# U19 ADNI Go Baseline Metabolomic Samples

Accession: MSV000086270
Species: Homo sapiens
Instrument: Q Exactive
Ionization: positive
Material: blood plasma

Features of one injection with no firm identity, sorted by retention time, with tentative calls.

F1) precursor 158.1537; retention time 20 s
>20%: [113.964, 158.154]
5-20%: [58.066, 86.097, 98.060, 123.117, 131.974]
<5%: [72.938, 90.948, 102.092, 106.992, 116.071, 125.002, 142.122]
C9H20NO+; most likely C9H19NO as [M+H]+. No structure assigned.

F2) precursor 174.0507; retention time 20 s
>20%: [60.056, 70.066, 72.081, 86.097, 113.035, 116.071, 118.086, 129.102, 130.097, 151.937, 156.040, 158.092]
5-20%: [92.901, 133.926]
C5H8N3O4+; most likely C5H7N3O4 as [M+H]+. No structure assigned. Much of the strong signal is not assigned to this ion.

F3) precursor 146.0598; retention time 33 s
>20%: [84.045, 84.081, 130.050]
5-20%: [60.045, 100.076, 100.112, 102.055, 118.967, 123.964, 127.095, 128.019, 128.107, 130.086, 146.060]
The ion is C9H8NO+. Possibly formed in the source. Much of the strong signal is not assigned to this ion.

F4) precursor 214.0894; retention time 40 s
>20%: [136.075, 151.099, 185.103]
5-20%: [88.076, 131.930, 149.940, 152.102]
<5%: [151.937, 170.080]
Tentative composition C10H16NO2S+. The call may need more than this one scan. Estimated probability 0.78.
Fragment ions: 151.099 C9H13NO+•; 136.075 C8H10NO+ loss of C2H6OS; 88.076 C4H10NO+ loss of C6H6OS
Candidates for C10H15NO2S [M+H]+, with the chance of each: 0.11 4-methoxy-3,5-dimethyl-2-(methylsulfinylmethyl)pyridine, COc1c(C)cnc(CS(C)=O)c1C; 0.89 not listed

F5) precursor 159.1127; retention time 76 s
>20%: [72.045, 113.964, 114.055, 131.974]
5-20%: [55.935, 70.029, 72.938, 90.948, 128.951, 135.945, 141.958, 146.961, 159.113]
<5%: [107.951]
[M+H]+ of C7H14N2O2; best candidate, uncertain: N,N-dimethylmorpholine-4-carboxamide, CN(C)C(=O)N1CCOCC1.

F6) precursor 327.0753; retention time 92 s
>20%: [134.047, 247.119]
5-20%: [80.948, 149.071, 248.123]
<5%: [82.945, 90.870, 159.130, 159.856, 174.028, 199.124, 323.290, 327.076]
Mass differences fit SO3 to 247.119. Tentative formulas, best first: C12H15N4O5S+ (40% of fragment height).

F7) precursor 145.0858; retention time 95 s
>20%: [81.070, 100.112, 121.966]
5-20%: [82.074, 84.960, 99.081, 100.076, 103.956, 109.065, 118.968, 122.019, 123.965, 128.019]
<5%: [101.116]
C7H13O3+; most likely C7H12O3 as [M+H]+. No structure assigned. Estimated probability 0.87.
Fragment ions: 109.065 C7H9O+ loss of 2 H2O; 99.081 C6H11O+ loss of CH2O2; 81.070 C6H9+ loss of CH2O2 + H2O

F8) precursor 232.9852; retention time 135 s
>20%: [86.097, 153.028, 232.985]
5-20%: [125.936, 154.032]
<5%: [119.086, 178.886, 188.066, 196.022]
Mass differences fit SO3 to 153.028.

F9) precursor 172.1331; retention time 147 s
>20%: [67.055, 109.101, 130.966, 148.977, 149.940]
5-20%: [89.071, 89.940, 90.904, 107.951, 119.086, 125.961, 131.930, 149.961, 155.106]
C9H18NO2+; most likely C9H14O2 as [M+NH4]+. No structure assigned. Much of the strong signal is not assigned to this ion.

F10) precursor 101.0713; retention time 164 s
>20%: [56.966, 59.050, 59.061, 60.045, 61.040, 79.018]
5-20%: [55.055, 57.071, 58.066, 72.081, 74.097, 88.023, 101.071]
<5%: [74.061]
Tentative composition C4H9N2O+. Estimated probability 0.88.
Fragment ions: 101.071 C4H9N2O+ (precursor); 74.061 C3H8NO+ loss of HCN; 60.045 C2H6NO+ loss of C2H3N; 59.061 C2H7N2+ loss of C2H2O; 59.050 C3H7O+ loss of CH2N2; 58.066 C3H8N+ loss of HNCO

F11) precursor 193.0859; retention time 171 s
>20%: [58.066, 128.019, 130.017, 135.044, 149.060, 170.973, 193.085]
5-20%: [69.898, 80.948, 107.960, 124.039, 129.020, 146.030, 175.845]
Tentative composition C11H13O3+. Much of the strong signal is not assigned to this ion.

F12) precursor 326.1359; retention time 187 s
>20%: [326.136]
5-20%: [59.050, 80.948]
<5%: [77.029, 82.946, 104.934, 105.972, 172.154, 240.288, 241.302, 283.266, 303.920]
The ion is C17H21NNaO4+. This ion alone may not settle the call.

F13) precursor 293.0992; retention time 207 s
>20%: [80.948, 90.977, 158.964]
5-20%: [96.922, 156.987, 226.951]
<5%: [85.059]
Likely inorganic or metal-containing ion. Estimated probability 0.80.

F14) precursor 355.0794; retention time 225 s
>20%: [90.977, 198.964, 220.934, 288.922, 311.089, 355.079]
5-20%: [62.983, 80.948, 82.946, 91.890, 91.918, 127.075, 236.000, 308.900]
Mass differences fit CO2 to 311.089.

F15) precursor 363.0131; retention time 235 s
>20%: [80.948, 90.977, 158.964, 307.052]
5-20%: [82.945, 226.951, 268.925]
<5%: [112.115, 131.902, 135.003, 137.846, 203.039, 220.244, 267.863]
Likely inorganic or metal-containing ion. Estimated probability 0.65.
